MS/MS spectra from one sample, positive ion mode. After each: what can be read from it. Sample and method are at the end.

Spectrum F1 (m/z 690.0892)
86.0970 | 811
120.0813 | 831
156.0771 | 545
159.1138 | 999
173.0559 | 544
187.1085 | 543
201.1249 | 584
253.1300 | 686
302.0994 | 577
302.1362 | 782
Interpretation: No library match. No formula scored well. Small ions: 156.0771 C6H10N3O2+, 120.0813 C8H10N+, 86.0970 C5H12N+. Commonly read as 120.0813 (phenylalanine immonium), 86.0970 (leucine or isoleucine immonium), though other structures fit. Observed at 241 s.

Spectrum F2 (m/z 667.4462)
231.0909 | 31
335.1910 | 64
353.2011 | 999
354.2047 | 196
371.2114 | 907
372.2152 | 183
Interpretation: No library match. Ranked ion formulas (unconfirmed): C36H64N2O7P+ (score 0.08, explains 100%). Observed at 351 s.

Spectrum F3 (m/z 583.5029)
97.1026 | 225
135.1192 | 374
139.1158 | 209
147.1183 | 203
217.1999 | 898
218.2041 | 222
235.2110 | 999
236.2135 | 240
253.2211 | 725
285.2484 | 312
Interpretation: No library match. No formula scored well. Small ions: 147.1183 C11H15+, 97.1026 C7H13+. Observed at 554 s.

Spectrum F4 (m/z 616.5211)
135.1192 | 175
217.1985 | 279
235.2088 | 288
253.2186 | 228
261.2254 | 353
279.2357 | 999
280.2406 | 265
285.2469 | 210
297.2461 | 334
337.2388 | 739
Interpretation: Ion formula probably C35H70NO7+. Some main peaks are unassigned, so the spectrum may be mixed. Observed at 501 s.

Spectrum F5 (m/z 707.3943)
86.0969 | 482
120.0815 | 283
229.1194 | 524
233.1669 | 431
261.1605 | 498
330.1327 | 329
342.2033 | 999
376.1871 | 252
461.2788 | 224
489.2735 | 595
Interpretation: Ion C34H55N6O10+, likely [M+H]+ of C34H54N6O10; structure open. Estimated probability 0.88. Observed at 255 s.

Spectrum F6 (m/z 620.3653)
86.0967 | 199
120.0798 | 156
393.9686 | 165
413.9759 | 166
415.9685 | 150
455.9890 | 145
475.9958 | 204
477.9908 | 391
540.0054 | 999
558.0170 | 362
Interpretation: Ion formula C31H50N5O8+; adduct and structure open. This scan alone may not settle the call. Some main peaks are unassigned, so the spectrum may be mixed. Observed at 270 s.

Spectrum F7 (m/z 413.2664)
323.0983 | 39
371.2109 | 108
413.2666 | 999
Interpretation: Ion formula probably C24H38NaO4+. This scan alone may not settle the call. Observed at 292 s.

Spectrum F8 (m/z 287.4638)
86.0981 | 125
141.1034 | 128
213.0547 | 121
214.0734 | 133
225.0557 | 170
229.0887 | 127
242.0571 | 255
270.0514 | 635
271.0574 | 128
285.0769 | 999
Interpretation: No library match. No formula scored well. Observed at 261 s.

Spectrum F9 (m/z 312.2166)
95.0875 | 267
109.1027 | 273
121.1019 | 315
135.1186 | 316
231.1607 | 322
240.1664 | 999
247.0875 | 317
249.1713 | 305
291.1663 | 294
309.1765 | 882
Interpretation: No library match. No formula scored well. Small ions: 121.1019 C9H13+, 109.1027 C8H13+. Observed at 454 s.

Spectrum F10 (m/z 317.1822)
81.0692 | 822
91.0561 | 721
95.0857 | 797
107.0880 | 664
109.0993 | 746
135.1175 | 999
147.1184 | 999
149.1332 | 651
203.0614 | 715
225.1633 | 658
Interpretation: Ion formula probably C13H25N4O5+. This spectrum alone may not be enough to confirm it. Some main peaks are unassigned, so the spectrum may be mixed. Observed at 412 s.

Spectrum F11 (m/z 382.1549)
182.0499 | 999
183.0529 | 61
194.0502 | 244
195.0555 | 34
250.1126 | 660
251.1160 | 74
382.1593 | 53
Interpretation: Likely CSc1nc(NCC=C(C)C)c2ncn(C3OC(CO)C(O)C3O)c2n1 (C16H23N5O4S, [M+H]+). Likely class: Purine nucleosides. Estimated probability 0.75. Observed at 289 s.
Chance of each structure for C16H23N5O4S [M+H]+: 0.75 CSc1nc(NCC=C(C)C)c2ncn(C3OC(CO)C(O)C3O)c2n1; 0.25 none of these

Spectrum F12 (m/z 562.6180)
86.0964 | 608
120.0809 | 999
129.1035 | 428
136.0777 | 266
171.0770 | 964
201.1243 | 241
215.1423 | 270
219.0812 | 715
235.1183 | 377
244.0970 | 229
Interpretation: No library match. No formula scored well. Small ions: 171.0770 C7H11N2O3+, 120.0809 C8H10N+, 86.0964 C5H12N+. Commonly read as 120.0809 (phenylalanine immonium), 86.0964 (leucine or isoleucine immonium), though other structures fit. Observed at 240 s.

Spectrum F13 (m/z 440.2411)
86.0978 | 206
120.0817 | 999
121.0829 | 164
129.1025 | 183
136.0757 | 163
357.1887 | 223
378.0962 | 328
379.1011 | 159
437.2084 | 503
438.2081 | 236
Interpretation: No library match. No formula scored well. Small ions: 120.0817 C8H10N+, 86.0978 C5H12N+. Commonly read as 120.0817 (phenylalanine immonium), 86.0978 (leucine or isoleucine immonium), though other structures fit. Observed at 242 s.

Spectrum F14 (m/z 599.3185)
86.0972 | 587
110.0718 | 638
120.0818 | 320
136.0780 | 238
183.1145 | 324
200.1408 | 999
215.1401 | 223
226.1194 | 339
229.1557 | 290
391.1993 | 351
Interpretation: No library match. No formula scored well. Small ions: 120.0818 C8H10N+, 86.0972 C5H12N+. Commonly read as 120.0818 (phenylalanine immonium), 86.0972 (leucine or isoleucine immonium), though other structures fit. Observed at 249 s.

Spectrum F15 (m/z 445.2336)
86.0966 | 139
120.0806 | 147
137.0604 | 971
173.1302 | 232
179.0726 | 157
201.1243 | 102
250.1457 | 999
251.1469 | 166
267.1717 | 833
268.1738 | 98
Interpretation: Tentatively JBIR-94, COc1cc(CCC(=O)NCCCCNC(=O)CCc2ccc(O)c(OC)c2)ccc1O (C24H32N2O6, [M+H]+). Likely class: Phenols. Estimated probability 0.63. Observed at 240 s.
Chance of each structure for C24H32N2O6 [M+H]+: 0.63 JBIR-94, COc1cc(CCC(=O)NCCCCNC(=O)CCc2ccc(O)c(OC)c2)ccc1O; 0.37 none of these

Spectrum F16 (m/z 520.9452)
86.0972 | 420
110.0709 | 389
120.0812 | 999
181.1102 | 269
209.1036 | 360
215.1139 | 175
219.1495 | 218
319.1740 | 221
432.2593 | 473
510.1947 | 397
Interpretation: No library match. No formula scored well. Small ions: 120.0812 C8H10N+, 86.0972 C5H12N+. Commonly read as 120.0812 (phenylalanine immonium), 86.0972 (leucine or isoleucine immonium), though other structures fit. Observed at 276 s.

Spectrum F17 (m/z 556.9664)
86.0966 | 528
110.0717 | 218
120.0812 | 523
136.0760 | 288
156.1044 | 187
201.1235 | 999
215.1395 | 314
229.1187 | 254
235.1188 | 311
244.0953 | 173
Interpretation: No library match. No formula scored well. Small ions: 120.0812 C8H10N+, 86.0966 C5H12N+. Commonly read as 120.0812 (phenylalanine immonium), 86.0966 (leucine or isoleucine immonium), though other structures fit. Observed at 242 s.

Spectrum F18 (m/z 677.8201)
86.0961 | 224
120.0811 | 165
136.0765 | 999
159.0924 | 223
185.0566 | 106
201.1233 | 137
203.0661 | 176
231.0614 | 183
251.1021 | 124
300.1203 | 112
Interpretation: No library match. No formula scored well. Small ions: 159.0924 C10H11N2+, 120.0811 C8H10N+, 86.0961 C5H12N+. Commonly read as 159.0924 (tryptophan immonium), 120.0811 (phenylalanine immonium), 86.0961 (leucine or isoleucine immonium), though other structures fit. Observed at 242 s.

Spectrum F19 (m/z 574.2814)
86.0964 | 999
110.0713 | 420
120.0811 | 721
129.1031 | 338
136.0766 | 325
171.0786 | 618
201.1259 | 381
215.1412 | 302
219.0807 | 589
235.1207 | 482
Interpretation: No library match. No formula scored well. Small ions: 120.0811 C8H10N+, 110.0713 C5H8N3+, 86.0964 C5H12N+. Commonly read as 120.0811 (phenylalanine immonium), 110.0713 (histidine immonium), 86.0964 (leucine or isoleucine immonium), though other structures fit. Observed at 243 s.

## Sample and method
Sample origin: Mus musculus
Instrument: maXis
Preparation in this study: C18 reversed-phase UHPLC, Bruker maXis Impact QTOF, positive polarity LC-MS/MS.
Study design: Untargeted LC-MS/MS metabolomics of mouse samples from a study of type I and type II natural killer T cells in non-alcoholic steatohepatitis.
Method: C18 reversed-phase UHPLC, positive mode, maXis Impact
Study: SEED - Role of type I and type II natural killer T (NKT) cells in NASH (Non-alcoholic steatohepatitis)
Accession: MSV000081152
